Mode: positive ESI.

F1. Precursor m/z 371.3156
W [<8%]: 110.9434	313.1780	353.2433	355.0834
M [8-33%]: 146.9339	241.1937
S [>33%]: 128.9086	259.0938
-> Ion formula C22H43O4+; adduct and structure open. A better scan would help confirm this. Much of the strong signal is not assigned to this ion. Observed at 12.5 min.

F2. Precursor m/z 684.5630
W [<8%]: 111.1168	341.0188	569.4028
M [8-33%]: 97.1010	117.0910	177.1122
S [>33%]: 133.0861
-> Tentatively CCCCCCCCCCCCCCCCCCOCCOCCOCCOCCOCCOCCOCCOCCOCCO or a related isomer (C36H74O10, [M+NH4]+). Observed at 12.3 min.
Annotated peaks: m/z 117.0910 C6H13O2+; m/z 111.1168 C8H15+; m/z 97.1010 C7H13+
Candidates for C36H74O10 [M+NH4]+, with the chance of each: CCCCCCCCCCCCCCCCCCOCCOCCOCCOCCOCCOCCOCCOCCOCCO 0.62; not listed 0.38

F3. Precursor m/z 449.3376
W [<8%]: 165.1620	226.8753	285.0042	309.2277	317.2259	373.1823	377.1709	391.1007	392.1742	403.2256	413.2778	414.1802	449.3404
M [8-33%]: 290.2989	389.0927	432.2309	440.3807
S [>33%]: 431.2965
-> Best ion formula, uncertain: C26H45N2O4+. A better scan would help confirm this. Much of the strong signal is not assigned to this ion. Observed at 12.2 min.

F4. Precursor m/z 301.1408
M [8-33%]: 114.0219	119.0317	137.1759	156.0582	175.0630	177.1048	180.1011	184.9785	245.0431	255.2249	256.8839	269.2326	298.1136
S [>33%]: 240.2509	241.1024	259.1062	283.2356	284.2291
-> Ion formula C16H22NaO4+; adduct and structure open. A better scan would help confirm this. Much of the strong signal is not assigned to this ion. Observed at 12.3 min.

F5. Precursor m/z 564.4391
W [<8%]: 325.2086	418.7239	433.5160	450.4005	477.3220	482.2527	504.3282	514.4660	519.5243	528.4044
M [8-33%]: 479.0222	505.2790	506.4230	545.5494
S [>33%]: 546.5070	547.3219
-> Ion formula C30H63NO6P+; adduct and structure open. A better scan would help confirm this. Much of the strong signal is not assigned to this ion. Observed at 12.4 min.

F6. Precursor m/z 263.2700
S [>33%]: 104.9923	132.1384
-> Best ion formula, uncertain: C14H35N2O2+. A better scan would help confirm this. Observed at 12.5 min.
Annotated peaks: m/z 132.1384 C7H18NO+

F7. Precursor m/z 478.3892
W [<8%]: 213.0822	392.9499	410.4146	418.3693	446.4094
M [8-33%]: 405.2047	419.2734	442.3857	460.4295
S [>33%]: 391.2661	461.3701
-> Best ion formula, uncertain: C29H52NO4+. A better scan would help confirm this. Much of the strong signal is not assigned to this ion. Observed at 11.8 min.

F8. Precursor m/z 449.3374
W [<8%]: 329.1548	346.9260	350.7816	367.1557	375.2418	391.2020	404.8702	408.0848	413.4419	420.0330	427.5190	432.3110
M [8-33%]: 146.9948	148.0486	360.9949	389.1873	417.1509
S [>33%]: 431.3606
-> Best ion formula, uncertain: C26H45N2O4+. A better scan would help confirm this. Much of the strong signal is not assigned to this ion. Observed at 11.7 min.

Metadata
Acquired on: LTQ Velos ETD
Method: LC-MS/MS lipidomics positive mode
Run type: pooled QC
Study: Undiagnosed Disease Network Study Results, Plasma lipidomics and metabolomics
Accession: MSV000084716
